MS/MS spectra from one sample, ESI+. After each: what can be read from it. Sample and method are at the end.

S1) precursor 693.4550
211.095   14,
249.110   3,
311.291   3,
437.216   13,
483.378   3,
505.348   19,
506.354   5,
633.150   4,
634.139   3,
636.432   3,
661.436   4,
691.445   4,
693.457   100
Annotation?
Composition C37H66NaO10+; not identified further. A better scan would help confirm this. RT = 9.6 min

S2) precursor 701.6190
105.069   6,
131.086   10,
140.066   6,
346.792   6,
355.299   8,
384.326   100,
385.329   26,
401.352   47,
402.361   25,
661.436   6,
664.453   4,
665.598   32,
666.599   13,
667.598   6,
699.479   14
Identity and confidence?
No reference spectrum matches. Formula: undetermined. Mass differences fit 2 H2O to 665.598. Fragments with one fitting formula: 105.069 C8H9+. RT = 9.6 min

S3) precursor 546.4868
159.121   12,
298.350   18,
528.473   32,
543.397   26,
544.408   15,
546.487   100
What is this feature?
Best ion formula, uncertain: C35H64NO3+. A better scan would help confirm this. RT = 9.7 min

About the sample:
Organism: Homo sapiens
Acquired on: maXis
Preparation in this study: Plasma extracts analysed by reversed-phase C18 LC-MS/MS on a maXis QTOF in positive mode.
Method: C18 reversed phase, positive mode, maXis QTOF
Material: blood plasma
Title: ONR - Human-Plasma - QTOF
